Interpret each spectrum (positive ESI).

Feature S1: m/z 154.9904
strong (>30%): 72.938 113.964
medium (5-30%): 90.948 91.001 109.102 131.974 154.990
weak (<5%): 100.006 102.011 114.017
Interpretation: Reads as inorganic or metal-containing ion. Elutes at 668 s.

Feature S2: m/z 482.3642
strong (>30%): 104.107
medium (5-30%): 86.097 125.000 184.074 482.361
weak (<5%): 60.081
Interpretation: Probably LPC O-16:0, C24H52NO6P, as [M+H]+. Elutes at 668 s.
Assigned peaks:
86.097: C5H12N+
104.107: C5H14NO+
125.000: C2H6O4P+
184.074: C5H15NO4P+
482.361: C24H53NO6P+ precursor

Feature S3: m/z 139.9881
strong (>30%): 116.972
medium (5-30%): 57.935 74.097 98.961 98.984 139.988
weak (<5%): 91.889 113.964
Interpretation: Reads as inorganic or metal-containing ion. Elutes at 670 s.

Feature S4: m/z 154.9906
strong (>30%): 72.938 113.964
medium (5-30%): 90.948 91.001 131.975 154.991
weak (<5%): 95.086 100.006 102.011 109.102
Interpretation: Reads as inorganic or metal-containing ion. Elutes at 673 s.

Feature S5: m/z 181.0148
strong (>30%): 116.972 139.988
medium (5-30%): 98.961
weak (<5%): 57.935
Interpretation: Reads as inorganic or metal-containing ion. Elutes at 676 s.

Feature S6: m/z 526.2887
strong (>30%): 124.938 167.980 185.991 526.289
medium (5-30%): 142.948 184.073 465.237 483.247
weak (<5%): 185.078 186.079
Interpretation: Ranked ion formulas (unconfirmed): C24H50NO5P2S+ 0.09. Elutes at 678 s.

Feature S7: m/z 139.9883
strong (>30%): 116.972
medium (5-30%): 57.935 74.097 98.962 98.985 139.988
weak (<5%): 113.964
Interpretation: Reads as inorganic or metal-containing ion. Elutes at 680 s.

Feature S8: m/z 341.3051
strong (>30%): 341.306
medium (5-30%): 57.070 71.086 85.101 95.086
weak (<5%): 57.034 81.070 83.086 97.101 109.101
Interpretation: A weak lead: MG 18:0, C21H42O4, [M+H-H2O]+. Elutes at 682 s.
Assigned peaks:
57.034: C3H5O+
57.070: C4H9+
71.086: C5H11+
81.070: C6H9+
83.086: C6H11+
85.101: C6H13+
95.086: C7H11+
97.101: C7H13+
109.101: C8H13+
341.306: C21H41O3+ precursor

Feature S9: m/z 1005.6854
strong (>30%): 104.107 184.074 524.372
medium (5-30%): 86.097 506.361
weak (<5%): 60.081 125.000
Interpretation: No annotation. Elutes at 684 s.

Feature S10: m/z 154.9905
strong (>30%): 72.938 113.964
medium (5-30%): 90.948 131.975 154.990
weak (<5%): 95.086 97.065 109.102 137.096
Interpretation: Reads as inorganic or metal-containing ion. Elutes at 688 s.

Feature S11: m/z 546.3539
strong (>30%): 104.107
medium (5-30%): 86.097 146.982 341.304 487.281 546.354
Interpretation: Ion C26H54NNaO7P+, likely [M+Na]+ of C26H54NO7P; structure open. Likely class: Glycerophospholipids. Elutes at 690 s.
Assigned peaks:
86.097: C5H12N+
104.107: C5H14NO+
146.982: C2H5NaO4P+
487.281: C23H45NaO7P+ loss of C3H9N
546.354: C26H54NNaO7P+ precursor

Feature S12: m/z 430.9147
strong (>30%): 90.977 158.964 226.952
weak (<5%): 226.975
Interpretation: Probably not a sample metabolite as such: salt cluster ion, C6H6O12Na7+. Elutes at 693 s.

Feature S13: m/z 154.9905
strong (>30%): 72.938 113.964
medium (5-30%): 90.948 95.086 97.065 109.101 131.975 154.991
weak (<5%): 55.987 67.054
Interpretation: Reads as inorganic or metal-containing ion. Elutes at 694 s.

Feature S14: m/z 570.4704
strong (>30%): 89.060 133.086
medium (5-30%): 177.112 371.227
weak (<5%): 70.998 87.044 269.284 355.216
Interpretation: Unknown. Elutes at 697 s.

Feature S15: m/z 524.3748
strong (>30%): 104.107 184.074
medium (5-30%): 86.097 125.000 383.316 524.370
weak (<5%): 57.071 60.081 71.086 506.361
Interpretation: Ion formula C26H55NO7P+; adduct and structure open. Likely class: Glycerophospholipids. Elutes at 698 s.
Assigned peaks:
86.097: C5H12N+
104.107: C5H14NO+
125.000: C2H6O4P+
184.074: C5H15NO4P+
383.316: C23H43O4+ loss of C3H12NO3P
506.361: C26H53NO6P+ loss of H2O
524.370: C26H55NO7P+ precursor

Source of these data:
Instrument: Q Exactive
Extract: methanol-water 1:1
Material: Mayonnaise
Method: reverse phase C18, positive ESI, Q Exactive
Dataset: Burger ingredients common human diet
